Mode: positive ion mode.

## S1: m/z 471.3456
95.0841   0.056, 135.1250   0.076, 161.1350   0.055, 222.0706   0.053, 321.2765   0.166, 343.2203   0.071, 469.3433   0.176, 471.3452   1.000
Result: Tentative composition C28H48NaO4+. tR 486 s.

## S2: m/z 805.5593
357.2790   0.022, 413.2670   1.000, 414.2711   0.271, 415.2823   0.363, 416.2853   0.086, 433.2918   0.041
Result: [M+Na]+ of C48H78O8; a weak lead is CC(CCC(=O)O)C1CCC2C3C(O)CC4CC(OC(=O)CCC(C)C5CCC6C7C(O)CC8CC(O)CCC8(C)C7CC(O)C56C)CCC4(C)C3CCC12C or something close to it. Another ion of the same compound would help confirm this. (p = 0.51). tR 398 s.
Peaks:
  m/z 433.2918 C33H37+
  m/z 415.2823 C24H40NaO4+
  m/z 413.2670 C24H38NaO4+

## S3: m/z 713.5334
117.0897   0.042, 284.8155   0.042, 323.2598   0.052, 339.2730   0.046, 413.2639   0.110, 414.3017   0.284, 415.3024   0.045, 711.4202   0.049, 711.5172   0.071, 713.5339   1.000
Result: Tentative composition C42H74NaO7+. Another ion of the same compound would help confirm this. tR 583 s.

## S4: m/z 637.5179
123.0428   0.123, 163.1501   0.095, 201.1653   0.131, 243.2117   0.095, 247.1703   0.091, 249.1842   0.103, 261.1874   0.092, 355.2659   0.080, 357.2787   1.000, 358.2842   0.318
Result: Tentative composition C40H70NaO4+. (p = 0.54). tR 661 s.
Peaks:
  m/z 249.1842 C14H26NaO2+
  m/z 247.1703 C16H23O2+
  m/z 243.2117 C18H27+
  m/z 201.1653 C15H21+
  m/z 123.0428 C5H8NaO2+

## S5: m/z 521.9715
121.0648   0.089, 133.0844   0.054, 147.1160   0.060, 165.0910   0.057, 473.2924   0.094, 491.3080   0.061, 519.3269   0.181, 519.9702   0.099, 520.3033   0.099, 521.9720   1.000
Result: No formula scored well. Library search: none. tR 448 s.

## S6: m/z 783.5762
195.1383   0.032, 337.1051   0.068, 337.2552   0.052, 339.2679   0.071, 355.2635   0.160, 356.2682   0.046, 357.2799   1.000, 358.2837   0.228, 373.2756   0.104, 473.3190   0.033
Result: [M+H]+ of C48H78O8; a weak lead is CC(CCC(=O)O)C1CCC2C3C(O)CC4CC(OC(=O)CCC(C)C5CCC6C7C(O)CC8CC(O)CCC8(C)C7CC(O)C56C)CCC4(C)C3CCC12C or something close to it. (p = 0.51). tR 399 s.
Structure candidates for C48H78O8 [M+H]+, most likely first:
  CC(CCC(=O)O)C1CCC2C3C(O)CC4CC(OC(=O)CCC(C)C5CCC6C7C(O)CC8CC(O)CCC8(C)C7CC(O)C56C)CCC4(C)C3CCC12C (0.38)
  CC(CCC(=O)OC1CCC2(C)C(C1)CC(O)C1C2CC(O)C2(C)C(C(C)CCC(=O)O)CCC12)C1CCC2C3CCC4CC(O)CCC4(C)C3CC(O)C12C (0.10)
  CC(CCC(=O)OC1CCC2(C)C(C1)CC(O)C1C2CC(O)C2(C)C(C(C)CCC(=O)O)CCC12)C1CCC2C3C(O)CC4CC(O)CCC4(C)C3CCC12C (0.07)
  none of these (0.45)
Peaks:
  m/z 373.2756 C24H37O3+
  m/z 357.2799 C24H37O2+
  m/z 355.2635 C24H35O2+

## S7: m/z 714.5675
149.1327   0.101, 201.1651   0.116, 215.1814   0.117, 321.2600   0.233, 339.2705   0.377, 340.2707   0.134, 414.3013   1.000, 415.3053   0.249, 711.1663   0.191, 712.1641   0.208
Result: Ion C44H76NO6+, likely [M+H]+ of C44H75NO6; structure open. Class: Steroids and steroid derivatives. (p = 0.87). tR 607 s.
Structure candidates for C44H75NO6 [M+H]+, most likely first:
  CCCCCCCCC=CCCCCCCCC(=O)OC1CCC2(C)C(CCC3C2CC(O)C2(C)C(C(C)CCC(=O)NCC(=O)O)CCC32)C1 (in silico) (0.14)
  none of these (0.86)
Peaks:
  m/z 414.3013 C26H40NO3+
  m/z 339.2705 C24H35O+
  m/z 201.1651 C15H21+
  m/z 149.1327 C11H17+

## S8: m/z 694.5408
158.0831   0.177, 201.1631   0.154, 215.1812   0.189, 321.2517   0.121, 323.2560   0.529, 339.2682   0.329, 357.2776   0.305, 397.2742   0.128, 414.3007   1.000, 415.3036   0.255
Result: Tentative composition C44H72NO5+. A better scan would help confirm this. tR 625 s.

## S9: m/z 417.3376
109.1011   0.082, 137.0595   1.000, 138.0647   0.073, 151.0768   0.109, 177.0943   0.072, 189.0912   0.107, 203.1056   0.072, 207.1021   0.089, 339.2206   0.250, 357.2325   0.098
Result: Ion C27H45O3+, likely [M+H]+ of C27H44O3; structure open. (p = 0.70). tR 470 s.
Structure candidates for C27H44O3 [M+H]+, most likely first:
  CCCCCCCCC=CCCCCCCCC(=O)CCc1ccc(O)c(OC)c1 (in silico) (0.19)
  none of these (0.81)
Peaks:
  m/z 207.1021 C12H15O3+
  m/z 189.0912 C12H13O2+
  m/z 151.0768 C9H11O2+
  m/z 137.0595 C8H9O2+
  m/z 109.1011 C8H13+

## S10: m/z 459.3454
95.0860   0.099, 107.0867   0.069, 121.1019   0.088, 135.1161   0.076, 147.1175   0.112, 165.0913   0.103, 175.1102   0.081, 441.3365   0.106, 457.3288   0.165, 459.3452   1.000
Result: Tentative composition C27H48NaO4+. (p = 0.66). tR 410 s.
Peaks:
  m/z 459.3452 C27H48NaO4+ precursor
  m/z 441.3365 C27H46NaO3+ (loss of H2O)
  m/z 175.1102 C10H16NaO+
  m/z 165.0913 C10H13O2+
  m/z 147.1175 C11H15+
  m/z 121.1019 C9H13+
  m/z 107.0867 C8H11+
  m/z 95.0860 C7H11+

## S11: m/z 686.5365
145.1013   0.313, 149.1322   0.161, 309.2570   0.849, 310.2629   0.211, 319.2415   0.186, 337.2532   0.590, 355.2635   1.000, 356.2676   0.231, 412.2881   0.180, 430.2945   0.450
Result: Composition C42H72NO6+; not identified further. tR 645 s.

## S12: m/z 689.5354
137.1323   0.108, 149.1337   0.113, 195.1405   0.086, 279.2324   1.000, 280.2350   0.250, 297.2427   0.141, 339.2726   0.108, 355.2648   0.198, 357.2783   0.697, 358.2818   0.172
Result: No formula scored well. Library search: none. tR 561 s.

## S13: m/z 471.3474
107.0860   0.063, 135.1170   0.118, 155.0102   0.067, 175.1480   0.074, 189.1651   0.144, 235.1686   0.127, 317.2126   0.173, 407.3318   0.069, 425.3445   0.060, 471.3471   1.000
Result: [M+H]+ of C30H46O4, probably enoxolone, CC1(C(=O)O)CCC2(C)CCC3(C)C(=CC(=O)C4C5(C)CCC(O)C(C)(C)C5CCC43C)C2C1. tR 447 s.

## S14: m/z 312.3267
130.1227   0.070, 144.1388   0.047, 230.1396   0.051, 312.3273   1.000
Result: Ion C20H42NO+, likely [M+H]+ of C20H41NO; structure open. (p = 0.74). tR 573 s.
Structure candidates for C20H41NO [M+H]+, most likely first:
  Icosanamide, CCCCCCCCCCCCCCCCCCCC(N)=O (0.11)
  N-tridecylheptanamide, CCCCCCCCCCCCCNC(=O)CCCCCC (0.07)
  4-methyl-N-tridecylhexanamide, CCCCCCCCCCCCCNC(=O)CCC(C)CC (0.06)
  N,N-dimethyloctadecanamide, CCCCCCCCCCCCCCCCCC(=O)N(C)C (0.04)
  N-octadecylacetamide, CCCCCCCCCCCCCCCCCCNC(C)=O (0.04)
  none of these (0.68)
Peaks:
  m/z 312.3273 C20H42NO+ precursor
  m/z 144.1388 C8H18NO+
  m/z 130.1227 C7H16NO+

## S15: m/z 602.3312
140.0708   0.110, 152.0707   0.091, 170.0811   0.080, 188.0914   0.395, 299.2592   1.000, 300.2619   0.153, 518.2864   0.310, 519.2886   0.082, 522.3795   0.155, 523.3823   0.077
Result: Low-mass fragments fit 152.0707 C8H10NO2+, 140.0708 C7H10NO2+. No formula scored well. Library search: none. tR 388 s.

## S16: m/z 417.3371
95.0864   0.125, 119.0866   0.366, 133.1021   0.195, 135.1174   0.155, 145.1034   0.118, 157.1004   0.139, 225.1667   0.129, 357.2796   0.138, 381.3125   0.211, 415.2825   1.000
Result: Composition C27H45O3+; not identified further. tR 391 s.

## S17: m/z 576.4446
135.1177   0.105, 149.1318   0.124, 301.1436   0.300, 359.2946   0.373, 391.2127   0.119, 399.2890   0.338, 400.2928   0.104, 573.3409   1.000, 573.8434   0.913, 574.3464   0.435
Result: Low-mass fragments fit 135.1177 C10H15+. No formula scored well. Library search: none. tR 453 s.

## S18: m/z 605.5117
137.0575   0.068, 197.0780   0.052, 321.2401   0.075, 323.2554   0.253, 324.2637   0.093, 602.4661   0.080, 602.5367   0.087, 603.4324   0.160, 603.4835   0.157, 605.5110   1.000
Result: Composition C36H70NaO5+; not identified further. Another ion of the same compound would help confirm this. tR 667 s.

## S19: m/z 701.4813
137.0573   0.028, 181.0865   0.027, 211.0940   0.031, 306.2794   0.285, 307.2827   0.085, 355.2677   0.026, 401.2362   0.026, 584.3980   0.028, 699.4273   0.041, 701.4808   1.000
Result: No formula scored well. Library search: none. tR 542 s.

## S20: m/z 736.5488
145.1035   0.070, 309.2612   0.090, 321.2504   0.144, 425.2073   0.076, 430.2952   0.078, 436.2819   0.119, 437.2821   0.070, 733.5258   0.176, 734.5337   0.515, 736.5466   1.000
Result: Composition C44H75NNaO6+; not identified further. Another ion of the same compound would help confirm this. tR 606 s.

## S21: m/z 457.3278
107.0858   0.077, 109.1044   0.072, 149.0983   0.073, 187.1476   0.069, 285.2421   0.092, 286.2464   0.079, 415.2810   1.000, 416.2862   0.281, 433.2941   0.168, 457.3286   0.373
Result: Mass differences fit C3H6 to 415.2810. Low-mass fragments fit 107.0858 C8H11+. Ranked ion formulas (unconfirmed): C24H45N2O6+, score 0.08. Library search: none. tR 391 s.

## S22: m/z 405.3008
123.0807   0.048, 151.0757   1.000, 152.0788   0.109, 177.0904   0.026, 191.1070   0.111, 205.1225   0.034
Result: [M+H]+ of C25H40O4; probably 11'-Carboxy-gamma-chromanol, Cc1c(O)cc2c(c1C)OC(C)(CCCC(C)CCCC(C)CCC(=O)O)CC2 or a near isomer. Class: Prenol lipids. (p = 0.71). tR 491 s.
Structure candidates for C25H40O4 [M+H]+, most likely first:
  11'-Carboxy-gamma-chromanol, Cc1c(O)cc2c(c1C)OC(C)(CCCC(C)CCCC(C)CCC(=O)O)CC2 (0.71)
  none of these (0.29)
Peaks:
  m/z 191.1070 C12H15O2+
  m/z 151.0757 C9H11O2+
  m/z 123.0807 C8H11O+

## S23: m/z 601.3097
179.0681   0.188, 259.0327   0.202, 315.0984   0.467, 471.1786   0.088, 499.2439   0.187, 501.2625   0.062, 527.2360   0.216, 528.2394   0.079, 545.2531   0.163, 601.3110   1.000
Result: Ion C28H51NaO10P+, likely [M+Na]+ of C28H51O10P; structure open. (p = 0.82). tR 529 s.
Peaks:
  m/z 601.3110 C28H51NaO10P+ precursor
  m/z 501.2625 C25H42O8P+
  m/z 499.2439 C23H41NaO8P+
  m/z 471.1786 C20H33NaO9P+
  m/z 315.0984 C12H21NaO6P+
  m/z 179.0681 C8H12NaO3+

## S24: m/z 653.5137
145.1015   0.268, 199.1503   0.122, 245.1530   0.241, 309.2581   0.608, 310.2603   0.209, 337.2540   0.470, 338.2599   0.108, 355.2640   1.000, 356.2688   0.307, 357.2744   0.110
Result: Ion C42H69O5+, likely [M+H]+ of C42H68O5; structure open. Class: Steroids and steroid derivatives. (p = 0.89). tR 656 s.
Structure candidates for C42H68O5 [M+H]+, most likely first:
  CCCCCC=CCC=CCCCCCCCC(=O)OC1CCC2(C)C(CCC3C2CC(=O)C2(C)C(C(C)CCC(=O)O)CCC32)C1 (in silico) (0.21)
  none of these (0.79)
Peaks:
  m/z 355.2640 C24H35O2+
  m/z 337.2540 C24H33O+
  m/z 309.2581 C23H33+
  m/z 145.1015 C11H13+

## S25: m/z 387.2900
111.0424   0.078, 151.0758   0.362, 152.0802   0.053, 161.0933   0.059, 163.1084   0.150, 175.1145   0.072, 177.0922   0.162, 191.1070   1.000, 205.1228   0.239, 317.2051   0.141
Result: Tentative composition C25H39O3+. (p = 0.89). tR 489 s.
Structure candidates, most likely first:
  11'-Carboxy-gamma-chromanol, Cc1c(O)cc2c(c1C)OC(C)(CCCC(C)CCCC(C)CCC(=O)O)CC2 as [M+H-H2O]+ (0.25)
  CC(=O)C(C)CCCC(C)=CCCC1(C)CCc2c(C)c(O)c(C)c(C)c2O1 as [M+H]+ (0.06)
  none of these (0.69)
Peaks:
  m/z 205.1228 C13H17O2+
  m/z 191.1070 C12H15O2+
  m/z 177.0922 C11H13O2+
  m/z 151.0758 C9H11O2+

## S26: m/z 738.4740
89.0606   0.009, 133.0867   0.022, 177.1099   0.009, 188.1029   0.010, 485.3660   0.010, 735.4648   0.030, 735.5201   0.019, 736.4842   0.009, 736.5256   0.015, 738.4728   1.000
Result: Low-mass fragments fit 133.0867 C6H13O3+, 89.0606 C4H9O2+. No formula scored well. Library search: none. tR 530 s.

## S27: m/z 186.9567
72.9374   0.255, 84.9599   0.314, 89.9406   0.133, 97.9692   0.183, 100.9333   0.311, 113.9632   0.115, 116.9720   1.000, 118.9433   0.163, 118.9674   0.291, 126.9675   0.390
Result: Reads as inorganic or metal-containing ion. (p = 0.80). tR 808 s.

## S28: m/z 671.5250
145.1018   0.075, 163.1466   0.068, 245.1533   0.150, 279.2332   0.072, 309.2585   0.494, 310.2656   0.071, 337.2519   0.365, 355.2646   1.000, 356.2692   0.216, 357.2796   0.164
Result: [M+H]+ of C42H70O6; probably cholic acid-C18:2, CCCCCC=CCC=CCCCCCCCC(=O)OC1CCC2(C)C(C1)CC(O)C1C2CC(O)C2(C)C(C(C)CCC(=O)O)CCC12 or a near isomer. Class: Steroids and steroid derivatives. (p = 0.82). tR 591 s.
Structure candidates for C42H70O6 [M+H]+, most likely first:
  cholic acid-C18:2, CCCCCC=CCC=CCCCCCCCC(=O)OC1CCC2(C)C(C1)CC(O)C1C2CC(O)C2(C)C(C(C)CCC(=O)O)CCC12 (0.17)
  CCCCCCC(O)CC=CCCCCCCCC(=O)OC1CCC2(C)C(CCC3C2CC(=O)C2(C)C(C(C)CCC(=O)O)CCC32)C1 (in silico) (0.04)
  none of these (0.79)
Peaks:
  m/z 357.2796 C24H37O2+
  m/z 355.2646 C24H35O2+
  m/z 309.2585 C23H33+
  m/z 279.2332 C18H31O2+
  m/z 145.1018 C11H13+

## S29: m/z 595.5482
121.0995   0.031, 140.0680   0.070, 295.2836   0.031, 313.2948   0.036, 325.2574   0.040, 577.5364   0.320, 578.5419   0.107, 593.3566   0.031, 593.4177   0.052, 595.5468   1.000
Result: No formula scored well. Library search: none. tR 549 s.

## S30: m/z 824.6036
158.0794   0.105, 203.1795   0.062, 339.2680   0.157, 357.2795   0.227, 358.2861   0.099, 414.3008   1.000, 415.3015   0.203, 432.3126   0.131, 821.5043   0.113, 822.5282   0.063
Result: Ion C50H82NO8+, likely [M+H]+ of C50H81NO8; structure open. Class: Steroids and steroid derivatives. (p = 0.71). tR 509 s.
Peaks:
  m/z 432.3126 C26H42NO4+
  m/z 414.3008 C26H40NO3+
  m/z 357.2795 C24H37O2+
  m/z 203.1795 C15H23+

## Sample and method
Source: Homo sapiens
MS platform: maXis
Preparation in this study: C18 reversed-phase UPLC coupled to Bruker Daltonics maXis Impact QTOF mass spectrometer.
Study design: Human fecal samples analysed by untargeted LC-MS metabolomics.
Material: feces
Method: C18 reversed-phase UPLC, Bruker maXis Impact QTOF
Title: ONR - Human- QTOF
